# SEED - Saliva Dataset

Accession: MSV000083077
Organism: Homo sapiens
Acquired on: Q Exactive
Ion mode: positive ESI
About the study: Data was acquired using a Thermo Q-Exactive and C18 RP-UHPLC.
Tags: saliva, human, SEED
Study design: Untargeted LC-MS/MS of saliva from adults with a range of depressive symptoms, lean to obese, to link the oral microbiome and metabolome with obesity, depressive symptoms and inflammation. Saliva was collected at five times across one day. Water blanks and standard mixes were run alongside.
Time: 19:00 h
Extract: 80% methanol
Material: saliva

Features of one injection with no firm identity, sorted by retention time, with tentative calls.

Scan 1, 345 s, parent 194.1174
{"peaks": [[58.0656,2179,"C3H8N+"],[71.9521,231],[81.0702,138],[91.0546,132],[95.0489,139],[95.0854,180],[105.0694,122],[107.0491,481,"C7H7O+"],[111.9683,816],[112.9667,150],[129.9791,210],[130.9660,122],[135.0440,6001,"C8H7O2+"],[136.0476,137],[148.9768,579],[167.0700,129],[188.9253,165],[194.1175,10000,"C11H16NO2+ precursor"]]}
-> [M]+ of C11H16NO2; best candidate, uncertain: (4-carboxyphenyl)methyl-trimethylazanium, C[N+](C)(C)Cc1ccc(C(=O)O)cc1.
Structure candidates for C11H16NO2 [M]+, most likely first: (4-carboxyphenyl)methyl-trimethylazanium, C[N+](C)(C)Cc1ccc(C(=O)O)cc1 56%; (3-carboxyphenyl)methyl-trimethylazanium, C[N+](C)(C)Cc1cccc(C(=O)O)c1 6%; none of these 38%

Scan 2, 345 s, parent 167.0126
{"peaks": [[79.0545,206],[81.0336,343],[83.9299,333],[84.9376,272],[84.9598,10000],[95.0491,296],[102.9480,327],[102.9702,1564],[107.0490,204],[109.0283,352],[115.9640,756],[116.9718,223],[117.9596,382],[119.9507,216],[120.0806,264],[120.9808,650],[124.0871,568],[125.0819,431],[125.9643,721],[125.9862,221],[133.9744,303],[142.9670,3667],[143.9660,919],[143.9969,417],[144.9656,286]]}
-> Likely inorganic or metal-containing ion.

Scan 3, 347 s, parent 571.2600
{"peaks": [[50.0017,349],[59.0497,324],[70.0348,345],[75.0442,451,"C3H7O2+"],[95.0491,929,"C6H7O+"],[99.0441,2098,"C5H7O2+"],[106.8987,416],[111.0433,602,"C6H7O2+"],[125.0594,793,"C7H9O2+"],[129.8390,370],[141.0544,2051,"C7H9O3+"],[155.0703,10000,"C8H11O3+"],[159.0645,598,"C7H11O4+"],[173.0807,550,"C8H13O4+"],[222.7469,481],[279.6919,476]]}
-> Ion formula probably C24H43O15+.

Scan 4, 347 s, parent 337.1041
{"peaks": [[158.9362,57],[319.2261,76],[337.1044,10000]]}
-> Ion formula C18H18NaO5+; adduct and structure open. Another ion of the same compound would help confirm this.

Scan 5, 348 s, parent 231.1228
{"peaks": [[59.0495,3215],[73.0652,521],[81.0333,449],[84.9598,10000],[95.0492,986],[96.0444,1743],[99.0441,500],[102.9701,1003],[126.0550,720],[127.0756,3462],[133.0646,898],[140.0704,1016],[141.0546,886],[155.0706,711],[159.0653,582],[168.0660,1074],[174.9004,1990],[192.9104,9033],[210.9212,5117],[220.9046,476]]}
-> Ion formula probably C11H19O5+. Another ion of the same compound would help confirm this. Much of the strong signal is not assigned to this ion.

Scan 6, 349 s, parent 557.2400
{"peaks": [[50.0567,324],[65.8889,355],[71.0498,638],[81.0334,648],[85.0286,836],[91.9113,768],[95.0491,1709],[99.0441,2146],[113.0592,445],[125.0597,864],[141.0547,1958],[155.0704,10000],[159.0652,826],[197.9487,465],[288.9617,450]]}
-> Fragments with one fitting formula: 159.0652 C7H11O4+, 155.0704 C8H11O3+, 141.0547 C7H9O3+, 125.0597 C7H9O2+, 99.0441 C5H7O2+, 95.0491 C6H7O+, 85.0286 C4H5O2+, 81.0334 C5H5O+, 71.0498 C4H7O+. Ranked ion formulas (unconfirmed): C30H37O10+ (78% of fragment height). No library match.

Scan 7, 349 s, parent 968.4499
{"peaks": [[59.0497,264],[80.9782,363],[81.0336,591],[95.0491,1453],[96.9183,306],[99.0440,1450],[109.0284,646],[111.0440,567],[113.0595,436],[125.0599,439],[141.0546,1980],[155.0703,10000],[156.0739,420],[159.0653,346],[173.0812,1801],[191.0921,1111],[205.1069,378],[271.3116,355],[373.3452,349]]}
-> Fragments with one fitting formula: 173.0812 C8H13O4+, 155.0703 C8H11O3+, 141.0546 C7H9O3+, 111.0440 C6H7O2+, 109.0284 C6H5O2+, 99.0440 C5H7O2+, 95.0491 C6H7O+, 81.0336 C5H5O+. No confident formula. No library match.

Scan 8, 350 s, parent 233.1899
{"peaks": [[57.0704,259,"C4H9+"],[59.0497,147,"C3H7O+"],[84.9598,611],[96.0444,156],[176.9371,102],[215.1806,171],[217.1590,1259,"C15H21O+"],[218.1611,125],[233.1900,10000,"C16H25O+ precursor"]]}
-> Likely formula C16H24O ([M+H]+, ion C16H25O+).
Structure candidates for C16H24O [M+H]+, most likely first: 1-(3,5-ditert-butylphenyl)ethanone, CC(=O)c1cc(C(C)(C)C)cc(C(C)(C)C)c1 18%; none of these 82%
